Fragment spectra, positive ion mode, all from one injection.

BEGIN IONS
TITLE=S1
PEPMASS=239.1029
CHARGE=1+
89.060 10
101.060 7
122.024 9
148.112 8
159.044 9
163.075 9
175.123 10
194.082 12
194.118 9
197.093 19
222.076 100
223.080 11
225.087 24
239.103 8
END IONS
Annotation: Ion formula C11H15N2O4+; adduct and structure open. A better scan would help confirm this. Retention 2.3 min.
Assigned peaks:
89.060 C4H9O2+
101.060 C5H9O2+
122.024 C6H4NO2+
148.112 C10H14N+ (CHNO4 lost)
159.044 C10H7O2+ (CH8N2O2 lost)
163.075 C10H11O2+ (CH4N2O2 lost)
194.082 C10H12NO3+ (CH3NO lost)
197.093 C9H13N2O3+ (C2H2O lost)
222.076 C11H12NO4+ (NH3 lost)
225.087 C10H13N2O4+ (CH2 lost)
239.103 precursor

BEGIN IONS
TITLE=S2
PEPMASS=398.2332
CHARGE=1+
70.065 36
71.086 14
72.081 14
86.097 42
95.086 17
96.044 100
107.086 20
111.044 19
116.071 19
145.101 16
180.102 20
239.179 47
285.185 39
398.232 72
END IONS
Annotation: Best ion formula, uncertain: C24H32NO4+. Retention 2.7 min.
Assigned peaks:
70.065 C4H8N+
71.086 C5H11+
72.081 C4H10N+
86.097 C5H12N+
95.086 C7H11+
96.044 C5H6NO+
107.086 C8H11+
111.044 C6H7O2+
116.071 C5H10NO2+
145.101 C11H13+
180.102 C10H14NO2+
239.179 C18H23+
285.185 C19H25O2+
398.232 precursor

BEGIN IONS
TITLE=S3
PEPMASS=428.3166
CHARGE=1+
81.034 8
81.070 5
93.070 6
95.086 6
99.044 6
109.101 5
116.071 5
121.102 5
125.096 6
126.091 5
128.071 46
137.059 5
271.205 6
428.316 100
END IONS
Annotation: Best ion formula, uncertain: C27H42NO3+. Retention 3.5 min.
Assigned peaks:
81.034 C5H5O+
81.070 C6H9+
93.070 C7H9+
95.086 C7H11+
99.044 C5H7O2+
109.101 C8H13+
116.071 C5H10NO2+
121.102 C9H13+
125.096 C8H13O+
126.091 C7H12NO+
128.071 C6H10NO2+
137.059 C8H9O2+
271.205 C19H27O+
428.316 precursor

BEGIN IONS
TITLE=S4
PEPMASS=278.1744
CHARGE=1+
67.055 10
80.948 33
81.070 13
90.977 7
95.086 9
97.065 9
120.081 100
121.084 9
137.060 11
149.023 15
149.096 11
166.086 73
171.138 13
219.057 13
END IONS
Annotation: [M+H]+ of C16H23NO3; best candidate, uncertain: Phe-C7:0, CCCCCCC(=O)NC(Cc1ccccc1)C(=O)O. Retention 4.4 min.
Possible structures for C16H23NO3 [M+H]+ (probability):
Phe-C7:0, CCCCCCC(=O)NC(Cc1ccccc1)C(=O)O: 59%
none of these: 41%
Assigned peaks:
67.055 C5H7+
81.070 C6H9+
95.086 C7H11+
97.065 C6H9O+
120.081 C8H10N+
137.060 C8H9O2+
149.023 C8H5O3+
149.096 C10H13O+
166.086 C9H12NO2+
171.138 C10H19O2+

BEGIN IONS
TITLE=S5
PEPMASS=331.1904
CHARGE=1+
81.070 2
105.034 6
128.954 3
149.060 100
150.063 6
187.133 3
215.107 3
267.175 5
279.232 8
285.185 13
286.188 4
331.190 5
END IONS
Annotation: [M+H]+ of C20H26O4; best candidate, uncertain: Carnosol, CC(C)c1cc2c(c(O)c1O)C13CCCC(C)(C)C1CC2OC3=O. Retention 5.2 min.
Possible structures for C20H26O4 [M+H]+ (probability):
Carnosol, CC(C)c1cc2c(c(O)c1O)C13CCCC(C)(C)C1CC2OC3=O: 57%
CC(C)c1cc(O)c2c(c1O)C1CC3C(C)(C)CCCC23C(=O)O1: 13%
CC(C)C1=CC(=O)C2=C(CCC3C(C)(C(=O)O)CCCC23C)C1=O: 6%
CC(C)c1c(O)cc2c(c1O)C1CC3C(C)(C)CCCC23C(=O)O1: 5%
none of these: 19%
Assigned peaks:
105.034 C7H5O+
149.060 C9H9O2+
267.175 C19H23O+ (CH2O2 + H2O lost)
285.185 C19H25O2+ (CH2O2 lost)
331.190 precursor

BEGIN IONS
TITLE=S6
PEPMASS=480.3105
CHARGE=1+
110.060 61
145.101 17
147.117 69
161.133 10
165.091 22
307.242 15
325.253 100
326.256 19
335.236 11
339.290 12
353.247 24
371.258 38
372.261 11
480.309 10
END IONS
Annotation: Likely formula C30H41NO4 ([M+H]+, ion C30H42NO4+). Retention 5.3 min.
Possible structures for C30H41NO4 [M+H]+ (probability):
CC(CCC(=O)Nc1ccc(O)cc1)C1CCC2C3CCC4CC(=O)CCC4(C)C3CC(=O)C12C (in silico): 9%
CC(CCC(=O)Nc1ccccc1O)C1CCC2C3CCC4CC(=O)CCC4(C)C3CC(=O)C12C (in silico): 6%
none of these: 85%
Assigned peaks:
110.060 C6H8NO+
145.101 C11H13+
147.117 C11H15+
161.133 C12H17+
165.091 C10H13O2+
307.242 C23H31+
325.253 C23H33O+
371.258 C24H35O3+
480.309 precursor
